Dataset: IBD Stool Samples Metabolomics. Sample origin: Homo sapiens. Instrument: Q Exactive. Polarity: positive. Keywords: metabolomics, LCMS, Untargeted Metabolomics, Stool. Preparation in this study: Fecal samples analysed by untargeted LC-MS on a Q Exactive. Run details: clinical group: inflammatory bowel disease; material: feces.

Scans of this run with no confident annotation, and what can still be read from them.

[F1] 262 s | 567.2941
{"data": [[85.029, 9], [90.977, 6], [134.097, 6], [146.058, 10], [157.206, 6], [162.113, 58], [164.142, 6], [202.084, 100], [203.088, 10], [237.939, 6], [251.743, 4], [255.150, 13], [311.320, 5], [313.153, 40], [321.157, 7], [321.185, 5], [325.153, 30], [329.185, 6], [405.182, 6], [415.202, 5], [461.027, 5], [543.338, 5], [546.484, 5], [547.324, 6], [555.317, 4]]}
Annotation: Ion formula probably C32H40N4NaO4+. This ion alone may not settle the call.
Fragment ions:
85.029 = C4H5O2+
134.097 = C9H12N+
146.058 = C7H9NNaO+
162.113 = C7H16NO3+
164.142 = C9H19NNa+
202.084 = C10H13NNaO2+
255.150 = C16H19N2O+
313.153 = C16H22N2NaO3+
321.157 = C18H22N2NaO2+
321.185 = C22H25O2+
325.153 = C17H22N2NaO3+
329.185 = C17H26N2NaO3+
405.182 = C24H25N2O4+
415.202 = C26H27N2O3+

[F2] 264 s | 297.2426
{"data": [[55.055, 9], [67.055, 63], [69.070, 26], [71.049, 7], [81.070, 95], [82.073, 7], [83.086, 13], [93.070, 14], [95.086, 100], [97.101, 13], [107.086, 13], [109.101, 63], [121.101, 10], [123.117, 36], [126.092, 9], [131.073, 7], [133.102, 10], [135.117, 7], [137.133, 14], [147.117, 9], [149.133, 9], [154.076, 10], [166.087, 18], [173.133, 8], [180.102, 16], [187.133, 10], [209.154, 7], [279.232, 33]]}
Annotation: A weak lead: FA 18:1;O2, C18H34O4, [M+H-H2O]+.
Fragment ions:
55.055 = C4H7+
67.055 = C5H7+
69.070 = C5H9+
71.049 = C4H7O+
81.070 = C6H9+
83.086 = C6H11+
93.070 = C7H9+
95.086 = C7H11+
97.101 = C7H13+
107.086 = C8H11+
109.101 = C8H13+
121.101 = C9H13+
123.117 = C9H15+
133.102 = C10H13+
135.117 = C10H15+
137.133 = C10H17+
147.117 = C11H15+
149.133 = C11H17+
187.133 = C10H19O3+
209.154 = C13H21O2+
279.232 = C18H31O2+

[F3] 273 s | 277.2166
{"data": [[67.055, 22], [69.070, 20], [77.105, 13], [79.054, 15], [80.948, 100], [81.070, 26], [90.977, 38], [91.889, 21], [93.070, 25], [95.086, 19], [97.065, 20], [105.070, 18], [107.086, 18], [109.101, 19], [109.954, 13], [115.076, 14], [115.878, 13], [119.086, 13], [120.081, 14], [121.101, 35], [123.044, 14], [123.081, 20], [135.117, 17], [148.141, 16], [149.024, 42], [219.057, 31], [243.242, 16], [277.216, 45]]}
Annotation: Low-mass fragments fit 135.117 C10H15+, 123.081 C8H11O+, 123.044 C7H7O2+, 121.101 C9H13+, 119.086 C9H11+, 115.076 C6H11O2+, 109.101 C8H13+, 107.086 C8H11+, 105.070 C8H9+, 97.065 C6H9O+, 95.086 C7H11+, 93.070 C7H9+, 81.070 C6H9+, 79.054 C6H7+, 69.070 C5H9+, 67.055 C5H7+.
